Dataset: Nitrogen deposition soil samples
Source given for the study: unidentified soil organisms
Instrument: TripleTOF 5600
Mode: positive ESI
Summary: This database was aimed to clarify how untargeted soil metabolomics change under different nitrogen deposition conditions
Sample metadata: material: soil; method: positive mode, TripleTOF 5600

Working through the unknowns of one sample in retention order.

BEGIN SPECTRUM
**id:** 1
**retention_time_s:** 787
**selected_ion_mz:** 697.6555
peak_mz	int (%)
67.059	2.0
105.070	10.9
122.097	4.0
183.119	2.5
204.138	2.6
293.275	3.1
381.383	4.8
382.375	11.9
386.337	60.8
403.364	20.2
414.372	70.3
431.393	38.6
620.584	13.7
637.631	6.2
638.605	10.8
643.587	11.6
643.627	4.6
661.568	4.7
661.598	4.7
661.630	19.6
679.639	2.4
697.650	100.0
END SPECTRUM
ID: By mass alone: 122.097 C8H12N+, 105.070 C8H9+. Formula: undetermined. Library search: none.

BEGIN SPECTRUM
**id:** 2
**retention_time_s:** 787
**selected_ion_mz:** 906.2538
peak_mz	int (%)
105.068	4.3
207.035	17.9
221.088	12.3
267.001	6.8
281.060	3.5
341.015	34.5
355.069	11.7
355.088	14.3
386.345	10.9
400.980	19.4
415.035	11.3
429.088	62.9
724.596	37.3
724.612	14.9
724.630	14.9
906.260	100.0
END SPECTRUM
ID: Reads as siloxane background ion. (p = 0.95)

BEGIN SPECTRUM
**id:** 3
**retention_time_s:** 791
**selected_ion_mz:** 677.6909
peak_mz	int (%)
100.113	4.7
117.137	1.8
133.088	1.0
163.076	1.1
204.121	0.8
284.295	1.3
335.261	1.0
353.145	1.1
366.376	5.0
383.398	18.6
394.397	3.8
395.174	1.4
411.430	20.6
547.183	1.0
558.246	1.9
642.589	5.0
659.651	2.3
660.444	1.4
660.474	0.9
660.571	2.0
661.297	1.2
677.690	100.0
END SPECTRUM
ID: Likely formula C44H88N2O2 ([M+H]+, ion C44H89N2O2+). (p = 0.88).
Possible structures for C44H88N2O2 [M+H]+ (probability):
  0.16 CCCCCCCCCCCCCCCCCCCC(=O)NCCCCCCNC(=O)CCCCCCCCCCCCCCCCC (in silico)
  0.84 something else
Annotated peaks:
  677.690 C44H89N2O2+ precursor
  411.430 C26H55N2O+
  383.398 C24H51N2O+
  366.376 C24H48NO+
  284.295 C18H38NO+
  100.113 C6H14N+

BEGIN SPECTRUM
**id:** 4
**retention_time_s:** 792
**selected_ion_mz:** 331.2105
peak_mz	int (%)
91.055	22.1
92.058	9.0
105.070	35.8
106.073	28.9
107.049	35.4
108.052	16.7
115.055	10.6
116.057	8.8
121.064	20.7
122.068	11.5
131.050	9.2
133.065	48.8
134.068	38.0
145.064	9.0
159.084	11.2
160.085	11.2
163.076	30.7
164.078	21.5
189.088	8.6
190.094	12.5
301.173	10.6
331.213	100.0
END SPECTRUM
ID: By mass alone: 115.055 C9H7+, 105.070 C8H9+, 91.055 C7H7+. Possible markers: 91.055 (benzyl or tropylium). Formula: undetermined. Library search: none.

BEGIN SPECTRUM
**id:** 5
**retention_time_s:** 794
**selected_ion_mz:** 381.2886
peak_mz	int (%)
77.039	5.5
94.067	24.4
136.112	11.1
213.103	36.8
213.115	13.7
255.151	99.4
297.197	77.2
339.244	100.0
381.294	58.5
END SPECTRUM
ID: Precursor loses C3H6 to 339.244. Ranked ion formulas (unconfirmed): C25H37N2O+ 0.50. If right, neutral C25H36N2O, [M+H]+. If C25H37N2O+: assigned ions: 339.244 C22H31N2O+, 297.197 C19H25N2O+, 255.151 C16H19N2O+, 213.103 C13H13N2O+, 136.112 C9H14N+, 77.039 C6H5+. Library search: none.

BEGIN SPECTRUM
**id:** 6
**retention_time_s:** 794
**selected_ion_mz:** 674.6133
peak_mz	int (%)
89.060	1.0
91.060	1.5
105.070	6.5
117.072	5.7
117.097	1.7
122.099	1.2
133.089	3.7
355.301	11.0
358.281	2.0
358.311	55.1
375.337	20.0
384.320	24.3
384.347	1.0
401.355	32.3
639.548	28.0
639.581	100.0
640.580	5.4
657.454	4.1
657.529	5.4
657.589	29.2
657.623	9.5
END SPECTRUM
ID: Precursor loses NH3 to 657.589. Ranked ion formulas (unconfirmed): C42H80N3O3+ 0.22. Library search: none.

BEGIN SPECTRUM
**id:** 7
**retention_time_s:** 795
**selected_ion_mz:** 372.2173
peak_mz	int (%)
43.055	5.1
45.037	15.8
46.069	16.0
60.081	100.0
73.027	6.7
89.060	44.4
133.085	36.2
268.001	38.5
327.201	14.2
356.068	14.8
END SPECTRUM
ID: Tentative composition C22H30NO4+. This ion alone may not settle the call. (p = 0.73).
Annotated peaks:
  73.027 C3H5O2+
  60.081 C3H10N+
  43.055 C3H7+

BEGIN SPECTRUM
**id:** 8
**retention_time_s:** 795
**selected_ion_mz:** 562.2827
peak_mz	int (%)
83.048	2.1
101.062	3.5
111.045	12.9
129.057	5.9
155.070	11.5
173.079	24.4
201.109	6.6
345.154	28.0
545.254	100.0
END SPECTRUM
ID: Tentative composition C26H44NO12+. (p = 0.69).
Annotated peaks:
  545.254 C26H41O12+ (loss of NH3)
  345.154 C16H25O8+
  173.079 C8H13O4+
  155.070 C8H11O3+
  111.045 C6H7O2+

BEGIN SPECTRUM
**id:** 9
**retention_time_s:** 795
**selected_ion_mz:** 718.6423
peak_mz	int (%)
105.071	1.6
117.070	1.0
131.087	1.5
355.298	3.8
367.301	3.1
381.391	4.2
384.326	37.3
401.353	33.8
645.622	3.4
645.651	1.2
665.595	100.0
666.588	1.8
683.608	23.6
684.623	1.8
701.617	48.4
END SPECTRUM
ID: Likely formula C44H80N2O4 ([M+NH4]+, ion C44H84N3O4+). (p = 0.72).
Possible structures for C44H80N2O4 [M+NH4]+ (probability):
  0.30 CCCCCCC(O)CCCCCCCCCCC(=O)NCc1cccc(CNC(=O)CCCCCCCCCCC(O)CCCCCC)c1
  0.08 CCCCCCC(O)CCCCCCCCCCC(=O)NCc1ccc(CNC(=O)CCCCCCCCCCC(O)CCCCCC)cc1
  0.62 something else
Annotated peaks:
  701.617 C44H81N2O4+ (loss of NH3)
  683.608 C44H79N2O3+ (loss of H2O + NH3)
  665.595 C44H77N2O2+ (loss of 2 H2O + NH3)
  401.353 C26H45N2O+
  384.326 C26H42NO+

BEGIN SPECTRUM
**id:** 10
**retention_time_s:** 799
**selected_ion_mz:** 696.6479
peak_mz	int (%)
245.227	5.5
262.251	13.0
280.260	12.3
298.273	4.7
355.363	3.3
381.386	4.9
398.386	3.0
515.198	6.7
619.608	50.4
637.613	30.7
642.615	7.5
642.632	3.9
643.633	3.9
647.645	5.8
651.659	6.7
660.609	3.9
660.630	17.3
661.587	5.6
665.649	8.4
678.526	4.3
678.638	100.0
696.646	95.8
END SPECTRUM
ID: Likely formula C43H85NO5 ([M+H]+, ion C43H86NO5+). Likely class: Sphingolipids. (p = 0.86).
Annotated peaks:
  696.646 C43H86NO5+ precursor
  678.638 C43H84NO4+ (loss of H2O)
  660.630 C43H82NO3+ (loss of 2 H2O)
  642.615 C43H80NO2+ (loss of 3 H2O)
  637.613 C41H81O4+ (loss of C2H5NO)
  298.273 C18H36NO2+
  262.251 C18H32N+
  245.227 C18H29+

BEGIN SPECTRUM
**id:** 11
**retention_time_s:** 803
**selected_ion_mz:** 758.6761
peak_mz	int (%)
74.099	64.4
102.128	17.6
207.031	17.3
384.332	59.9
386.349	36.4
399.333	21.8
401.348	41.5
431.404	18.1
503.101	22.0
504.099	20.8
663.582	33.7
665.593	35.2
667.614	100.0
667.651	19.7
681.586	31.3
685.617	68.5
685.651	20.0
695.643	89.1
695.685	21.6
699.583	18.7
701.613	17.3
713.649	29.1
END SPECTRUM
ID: Precursor loses C3H9NO2 to 667.614. By mass alone: 102.128 C6H16N+. Formula: undetermined. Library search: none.

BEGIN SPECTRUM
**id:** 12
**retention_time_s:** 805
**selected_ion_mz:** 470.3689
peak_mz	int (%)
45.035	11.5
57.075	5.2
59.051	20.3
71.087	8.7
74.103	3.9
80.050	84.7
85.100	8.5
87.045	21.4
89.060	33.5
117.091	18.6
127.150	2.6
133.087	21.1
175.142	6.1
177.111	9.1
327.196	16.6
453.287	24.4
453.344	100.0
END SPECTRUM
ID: Precursor loses NH3 to 453.344. By mass alone: 89.060 C4H9O2+, 87.045 C4H7O2+, 85.100 C6H13+, 80.050 C5H6N+. Possible markers: 89.060 (polyethylene glycol unit). Formula: undetermined. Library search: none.

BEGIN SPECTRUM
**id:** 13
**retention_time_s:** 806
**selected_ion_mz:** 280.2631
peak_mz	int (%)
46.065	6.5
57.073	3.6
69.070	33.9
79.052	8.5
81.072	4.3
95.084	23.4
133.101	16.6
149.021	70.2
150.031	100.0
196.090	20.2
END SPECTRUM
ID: Tentative composition C18H34NO+. A better scan would help confirm this. Much of the strong signal is not assigned to this ion.

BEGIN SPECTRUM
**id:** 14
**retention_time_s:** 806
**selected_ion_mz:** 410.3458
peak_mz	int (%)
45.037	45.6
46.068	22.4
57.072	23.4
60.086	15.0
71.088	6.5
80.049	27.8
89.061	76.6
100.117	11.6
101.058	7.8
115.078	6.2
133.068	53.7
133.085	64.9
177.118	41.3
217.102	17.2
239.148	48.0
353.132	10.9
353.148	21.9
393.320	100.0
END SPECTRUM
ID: Precursor loses NH3 to 393.320. By mass alone: 89.061 C4H9O2+. Possible markers: 89.061 (polyethylene glycol unit). Formula: undetermined. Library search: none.

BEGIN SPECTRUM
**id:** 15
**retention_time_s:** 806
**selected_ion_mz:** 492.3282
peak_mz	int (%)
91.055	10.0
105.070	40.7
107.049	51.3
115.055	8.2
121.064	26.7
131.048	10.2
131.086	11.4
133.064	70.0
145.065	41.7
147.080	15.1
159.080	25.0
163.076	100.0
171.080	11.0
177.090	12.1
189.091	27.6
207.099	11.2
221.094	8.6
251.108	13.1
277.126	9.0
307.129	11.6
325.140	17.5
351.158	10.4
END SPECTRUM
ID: By mass alone: 131.086 C10H11+, 115.055 C9H7+, 105.070 C8H9+, 91.055 C7H7+. Formula: undetermined. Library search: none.

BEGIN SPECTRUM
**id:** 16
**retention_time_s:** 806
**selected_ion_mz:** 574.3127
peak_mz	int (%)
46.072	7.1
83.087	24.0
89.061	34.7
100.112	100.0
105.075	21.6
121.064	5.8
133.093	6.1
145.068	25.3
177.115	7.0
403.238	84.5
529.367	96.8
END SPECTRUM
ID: By mass alone: 100.112 C6H14N+, 89.061 C4H9O2+. Possible markers: 89.061 (polyethylene glycol unit). Formula: undetermined. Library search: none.

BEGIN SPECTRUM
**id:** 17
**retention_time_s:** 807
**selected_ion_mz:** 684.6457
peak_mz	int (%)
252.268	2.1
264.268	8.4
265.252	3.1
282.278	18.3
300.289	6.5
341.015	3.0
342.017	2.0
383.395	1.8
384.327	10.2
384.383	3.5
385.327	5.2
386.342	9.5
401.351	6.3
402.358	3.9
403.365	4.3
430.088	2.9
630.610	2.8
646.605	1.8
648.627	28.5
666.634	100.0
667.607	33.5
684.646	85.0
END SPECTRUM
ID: A weak lead: Cer 42:0;O4, C42H85NO5, [M+H]+. (p = 0.54).
Annotated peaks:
  684.646 C42H86NO5+ precursor
  666.634 C42H84NO4+ (loss of H2O)
  648.627 C42H82NO3+ (loss of 2 H2O)
  300.289 C18H38NO2+
  282.278 C18H36NO+
  264.268 C18H34N+

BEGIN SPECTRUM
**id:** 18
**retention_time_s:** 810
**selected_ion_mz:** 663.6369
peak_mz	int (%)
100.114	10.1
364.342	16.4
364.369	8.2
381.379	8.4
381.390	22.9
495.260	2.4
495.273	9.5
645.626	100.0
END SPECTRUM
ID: Precursor loses H2O to 645.626. Ranked ion formulas (unconfirmed): C42H83N2O3+ 0.63. If right, neutral C42H82N2O3, [M+H]+. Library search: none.

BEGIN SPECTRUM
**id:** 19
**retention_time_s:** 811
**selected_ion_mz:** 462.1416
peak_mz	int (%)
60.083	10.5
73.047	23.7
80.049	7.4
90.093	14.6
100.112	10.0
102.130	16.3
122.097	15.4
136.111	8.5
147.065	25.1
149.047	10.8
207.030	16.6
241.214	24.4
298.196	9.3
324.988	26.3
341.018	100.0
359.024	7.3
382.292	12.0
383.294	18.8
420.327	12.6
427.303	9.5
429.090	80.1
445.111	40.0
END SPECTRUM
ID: Reads as siloxane background ion. (p = 0.95)

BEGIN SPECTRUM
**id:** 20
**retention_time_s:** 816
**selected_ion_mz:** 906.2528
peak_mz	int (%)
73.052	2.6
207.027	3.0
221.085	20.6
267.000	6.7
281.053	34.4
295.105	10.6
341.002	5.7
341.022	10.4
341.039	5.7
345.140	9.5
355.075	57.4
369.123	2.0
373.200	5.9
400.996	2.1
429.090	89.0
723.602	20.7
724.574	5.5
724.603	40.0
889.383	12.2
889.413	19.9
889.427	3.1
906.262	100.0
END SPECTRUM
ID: Reads as siloxane background ion. (p = 0.95)

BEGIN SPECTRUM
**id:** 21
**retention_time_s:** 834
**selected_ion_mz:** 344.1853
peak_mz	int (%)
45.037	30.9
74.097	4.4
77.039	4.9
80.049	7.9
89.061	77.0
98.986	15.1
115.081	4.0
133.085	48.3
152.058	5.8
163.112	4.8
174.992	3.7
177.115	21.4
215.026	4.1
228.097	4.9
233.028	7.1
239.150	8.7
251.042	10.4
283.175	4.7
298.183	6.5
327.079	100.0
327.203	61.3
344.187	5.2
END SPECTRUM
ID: Tentative composition C20H26NO4+. Much of the strong signal is not assigned to this ion.

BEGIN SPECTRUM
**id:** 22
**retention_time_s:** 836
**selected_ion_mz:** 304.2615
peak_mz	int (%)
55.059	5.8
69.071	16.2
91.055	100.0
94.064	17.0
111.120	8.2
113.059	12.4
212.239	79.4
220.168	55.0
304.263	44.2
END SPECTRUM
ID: Ranked ion formulas (unconfirmed): C20H34NO+ 0.57. If right, neutral C20H33NO, [M+H]+. If C20H34NO+: fragment formulas: 220.168 C14H22NO+, 212.239 C14H30N+, 94.064 C6H8N+, 91.055 C7H7+, 69.071 C5H9+. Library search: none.
